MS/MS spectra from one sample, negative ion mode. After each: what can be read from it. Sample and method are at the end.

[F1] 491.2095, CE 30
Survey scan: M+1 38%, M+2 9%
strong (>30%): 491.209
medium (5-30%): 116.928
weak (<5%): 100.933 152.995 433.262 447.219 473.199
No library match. No formula scored well. Losses from the precursor: H2O to 473.199, CO2 to 447.219. RT 298 s.

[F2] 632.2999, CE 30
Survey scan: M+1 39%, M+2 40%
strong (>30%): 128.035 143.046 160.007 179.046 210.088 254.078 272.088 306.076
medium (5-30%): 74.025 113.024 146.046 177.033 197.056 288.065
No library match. Ranked ion formulas (unconfirmed): C32H46N3O8S- (score 0.49, explains 97%). RT 299 s.

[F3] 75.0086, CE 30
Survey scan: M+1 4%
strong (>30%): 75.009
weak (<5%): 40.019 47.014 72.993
Ion C2H3O3-, likely [M-H]- of C2H4O3; structure open. RT 299 s.

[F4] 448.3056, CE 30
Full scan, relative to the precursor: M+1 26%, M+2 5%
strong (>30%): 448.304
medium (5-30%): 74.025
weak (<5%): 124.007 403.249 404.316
Likely Glycoursodeoxycholic acid, CC(CCC(=O)NCC(=O)O)C1CCC2C3C(O)CC4CC(O)CCC4(C)C3CCC12C or a close isomer (C26H43NO5, [M-H]-). Class: Steroids and steroid derivatives. A better scan would help confirm this. Estimated probability 0.77. RT 300 s.
Annotated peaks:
- 448.304 C26H42NO5- (precursor)
- 404.316 C25H42NO3-
- 403.249 C24H35O5-
- 74.025 C2H4NO2-
Ranked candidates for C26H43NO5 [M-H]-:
- glycodeoxycholic acid, CC(CCC(=O)NCC(=O)O)C1CCC2C3CCC4CC(O)CCC4(C)C3CC(O)C12C, p=30%
- Glycohyodeoxycholic acid, CC(CCC(=O)NCC(=O)O)C1CCC2C3CC(O)C4CC(O)CCC4(C)C3CCC12C, p=7%
- Glycoursodeoxycholic acid, CC(CCC(=O)NCC(=O)O)C1CCC2C3C(O)CC4CC(O)CCC4(C)C3CCC12C, p=6%
- CC(CCC(=O)NCC(=O)O)C1CCC2C3C(O)CC4C(O)CCCC4(C)C3CCC12C, p=5%
- something else, p=52%

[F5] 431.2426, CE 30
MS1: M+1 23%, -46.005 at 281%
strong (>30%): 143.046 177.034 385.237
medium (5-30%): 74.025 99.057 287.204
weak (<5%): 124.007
Ion formula probably C25H35O6-. Estimated probability 0.71. RT 300 s.
Annotated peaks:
- 385.237 C24H33O4-

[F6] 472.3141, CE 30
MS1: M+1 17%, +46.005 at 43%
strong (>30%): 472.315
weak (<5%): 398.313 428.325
Ion formula probably C29H43O5-. The selected precursor is its M+1 isotope peak. RT 301 s.

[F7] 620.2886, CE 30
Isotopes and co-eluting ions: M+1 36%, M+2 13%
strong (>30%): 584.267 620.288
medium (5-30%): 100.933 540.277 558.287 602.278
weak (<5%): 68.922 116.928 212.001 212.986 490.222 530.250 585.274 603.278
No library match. No formula scored well. Losses from the precursor: H2O to 602.278, 2 H2O to 584.267. RT 301 s.

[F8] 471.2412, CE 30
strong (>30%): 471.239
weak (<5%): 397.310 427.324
Ion formula C24H39O7S-; adduct and structure open. A better scan would help confirm this. The spectrum may be mixed. RT 302 s.

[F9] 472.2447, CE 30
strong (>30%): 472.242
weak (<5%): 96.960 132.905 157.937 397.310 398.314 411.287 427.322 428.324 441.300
Ion formula C24H39O7S-; adduct and structure open. The selected precursor is its M+1 isotope peak. The spectrum may be mixed. RT 302 s.

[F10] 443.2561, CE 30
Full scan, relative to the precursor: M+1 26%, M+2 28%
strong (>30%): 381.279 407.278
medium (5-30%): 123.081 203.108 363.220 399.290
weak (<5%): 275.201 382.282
Ion formula C24H40ClO5-; adduct and structure open. RT 303 s.

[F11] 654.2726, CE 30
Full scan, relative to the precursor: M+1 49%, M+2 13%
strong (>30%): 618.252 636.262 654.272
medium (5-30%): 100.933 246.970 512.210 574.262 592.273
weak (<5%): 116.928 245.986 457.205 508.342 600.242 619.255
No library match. No formula scored well. Losses from the precursor: H2O to 636.262, 2 H2O to 618.252. RT 303 s.

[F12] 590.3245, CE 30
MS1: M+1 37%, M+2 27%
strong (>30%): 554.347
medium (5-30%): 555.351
Likely Phe-CA, CC(CCC(=O)NC(Cc1ccccc1)C(=O)O)C1CCC2C3C(O)CC4CC(O)CCC4(C)C3CC(O)C12C or a close isomer (C33H49NO6, [M+Cl]-). Class: Steroids and steroid derivatives. Estimated probability 0.87. RT 304 s.
Annotated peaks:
- 554.347 C33H48NO6-
Ranked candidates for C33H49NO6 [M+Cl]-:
- Phe-CA, CC(CCC(=O)NC(Cc1ccccc1)C(=O)O)C1CCC2C3C(O)CC4CC(O)CCC4(C)C3CC(O)C12C, p=31%
- something else, p=69%

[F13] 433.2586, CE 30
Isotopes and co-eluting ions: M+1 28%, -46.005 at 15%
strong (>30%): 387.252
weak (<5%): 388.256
Ion formula probably C25H37O6-. Class: Steroids and steroid derivatives. Estimated probability 0.90. RT 305 s.
Annotated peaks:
- 387.252 C24H35O4-

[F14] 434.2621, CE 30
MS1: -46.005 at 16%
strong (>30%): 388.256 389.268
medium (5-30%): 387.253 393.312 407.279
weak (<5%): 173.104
Ion formula probably C25H37O6-. Class: Steroids and steroid derivatives. The selected precursor is its M+1 isotope peak. Estimated probability 0.88. RT 305 s.

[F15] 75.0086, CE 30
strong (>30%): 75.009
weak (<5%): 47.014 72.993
Ion C2H3O3-, likely [M-H]- of C2H4O3; structure open. A better scan would help confirm this. Estimated probability 0.85. RT 305 s.
Annotated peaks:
- 75.009 C2H3O3- (precursor)
- 47.014 CH3O2-
Ranked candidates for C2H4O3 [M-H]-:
- Glycolic acid, O=C(O)CO, p=43%
- oxirane-2,3-diol, OC1OC1O, p=7%
- Peracetic acid, CC(=O)OO, p=7%
- something else, p=43%

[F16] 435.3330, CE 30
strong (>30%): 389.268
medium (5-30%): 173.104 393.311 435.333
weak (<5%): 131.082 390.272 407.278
Probably FA 18:2 amide of arginine, C24H44N4O3, as [M-H]-. Estimated probability 0.72. The spectrum may be mixed. RT 305 s.
Annotated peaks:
- 435.333 C24H43N4O3- (precursor)
- 393.311 C23H41N2O3-
- 389.268 C22H35N3O3-•
- 173.104 C6H13N4O2-

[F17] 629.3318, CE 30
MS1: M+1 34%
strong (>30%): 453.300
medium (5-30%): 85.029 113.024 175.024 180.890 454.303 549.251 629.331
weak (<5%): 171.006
Ion formula probably C35H49O10-. Estimated probability 0.66. RT 305 s.
Annotated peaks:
- 629.331 C35H49O10- (precursor)
- 453.300 C29H41O4-
- 175.024 C6H7O6-
- 113.024 C5H5O3-
- 85.029 C4H5O2-

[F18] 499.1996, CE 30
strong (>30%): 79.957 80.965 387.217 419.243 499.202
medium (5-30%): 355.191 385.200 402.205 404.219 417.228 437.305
Ion C24H35O9S-, likely [M-H]- of C24H36O9S; structure open. Estimated probability 0.84. The spectrum may be mixed. RT 306 s.
Annotated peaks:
- 499.202 C24H35O9S- (precursor)
- 419.243 C24H35O6-
- 417.228 C24H33O6-
- 404.219 C23H32O6-•
- 402.205 C23H30O6-•
- 387.217 C23H31O5-
- 385.200 C23H29O5-
- 355.191 C22H27O4-
- 80.965 HO3S-

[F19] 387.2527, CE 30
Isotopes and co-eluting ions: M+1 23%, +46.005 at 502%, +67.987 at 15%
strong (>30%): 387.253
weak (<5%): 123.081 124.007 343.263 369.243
Ion C24H35O4-, likely [M-H]- of C24H36O4; structure open. Estimated probability 0.72. RT 306 s.
Annotated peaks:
- 387.253 C24H35O4- (precursor)
- 369.243 C24H33O3-
- 343.263 C23H35O2-
- 123.081 C8H11O-
Ranked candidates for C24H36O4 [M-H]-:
- 7alpha-hydroxy-3-oxochol-4-en-24-oate, CC(CCC(=O)O)C1CCC2C3C(O)CC4=CC(=O)CCC4(C)C3CCC12C, p=40%
- CC(CCC(=O)O)C1CC(=O)C2=C3CCC4CC(O)CCC4(C)C3CCC21C, p=8%
- 1alpha-Hydroxy-25,26,27-trinorvitamin D3 24-carboxylic acid, C=C1C(=CC=C2CCCC3(C)C2CCC3C(C)CCC(=O)O)CC(O)CC1O, p=5%
- something else, p=47%

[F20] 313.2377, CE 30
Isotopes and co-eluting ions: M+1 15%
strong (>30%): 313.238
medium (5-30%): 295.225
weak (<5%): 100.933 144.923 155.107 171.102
Ion C18H33O4-, likely [M-H]- of C18H34O4; structure open. RT 306 s.

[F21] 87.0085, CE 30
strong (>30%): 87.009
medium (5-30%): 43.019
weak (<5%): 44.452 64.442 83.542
Ion formula C3H3O3-; adduct and structure open. A better scan would help confirm this. Estimated probability 0.98. RT 307 s.
Annotated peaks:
- 87.009 C3H3O3- (precursor)
- 43.019 C2H3O-

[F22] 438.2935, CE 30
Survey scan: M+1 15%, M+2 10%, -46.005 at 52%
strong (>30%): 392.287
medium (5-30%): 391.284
Ion formula C25H41O6-; adduct and structure open. The selected precursor is its M+1 isotope peak. RT 307 s.

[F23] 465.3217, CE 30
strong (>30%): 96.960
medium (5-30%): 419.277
Ion formula probably C27H45O6-. A better scan would help confirm this. The spectrum may be mixed. RT 308 s.

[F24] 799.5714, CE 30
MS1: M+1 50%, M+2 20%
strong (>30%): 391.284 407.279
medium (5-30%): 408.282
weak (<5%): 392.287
Ion formula probably C48H79O9-. Estimated probability 0.58. RT 308 s.
Annotated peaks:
- 407.279 C24H39O5-
- 391.284 C24H39O4-

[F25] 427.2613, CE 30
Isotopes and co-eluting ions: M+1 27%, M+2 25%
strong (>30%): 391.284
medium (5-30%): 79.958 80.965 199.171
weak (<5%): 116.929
[M+Cl]- of C24H40O4; a weak lead is ChenoDeoxyCholic acid, CC(CCC(=O)O)C1CCC2C3C(O)CC4CC(O)CCC4(C)C3CCC12C or something close to it. Estimated probability 0.61. RT 308 s.
Annotated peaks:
- 391.284 C24H39O4-
- 199.171 C12H23O2-
Ranked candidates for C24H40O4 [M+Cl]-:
- ChenoDeoxyCholic acid, CC(CCC(=O)O)C1CCC2C3C(O)CC4CC(O)CCC4(C)C3CCC12C, p=17%
- Deoxycholic acid, CC(CCC(=O)O)C1CCC2C3CCC4CC(O)CCC4(C)C3CC(O)C12C, p=12%
- Hyodeoxycholic acid, CC(CCC(=O)O)C1CCC2C3CC(O)C4CC(O)CCC4(C)C3CCC12C, p=4%
- something else, p=67%

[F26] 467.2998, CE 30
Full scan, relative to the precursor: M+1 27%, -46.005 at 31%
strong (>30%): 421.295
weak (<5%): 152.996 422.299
Ion formula probably C26H43O7-. Estimated probability 0.81. RT 309 s.
Annotated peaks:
- 421.295 C25H41O5-

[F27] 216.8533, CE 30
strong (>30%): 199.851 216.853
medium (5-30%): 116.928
Likely inorganic or metal-containing ion. Estimated probability 0.80. RT 309 s.

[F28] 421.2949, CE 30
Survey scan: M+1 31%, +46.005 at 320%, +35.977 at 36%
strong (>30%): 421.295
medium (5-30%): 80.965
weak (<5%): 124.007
Ion formula probably C25H41O5-. This ion alone may not settle the call. RT 309 s.

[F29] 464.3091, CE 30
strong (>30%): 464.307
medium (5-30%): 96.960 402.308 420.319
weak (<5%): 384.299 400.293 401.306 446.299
Ion formula C27H43O6-; adduct and structure open. The selected precursor is its M+1 isotope peak. RT 309 s.

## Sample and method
Source: Mus musculus
Acquired on: Thermo Orbitrap Exploris 120
Preparation in this study: Ileal contents extracted with 80% methanol-water by vortex and ultrasonication at low temperature; ACQUITY UPLC HSS T3 column; Thermo Orbitrap Exploris 120, DDA, positive and negative HESI modes; QC injected periodically.
Strain: C57BL/6J
Material: ileal contents
Time: 8 weeks
Dose: 12 mg/kg
Extract: 80% methanol-water
Treatment: sodium fluoride (gavage)
Project: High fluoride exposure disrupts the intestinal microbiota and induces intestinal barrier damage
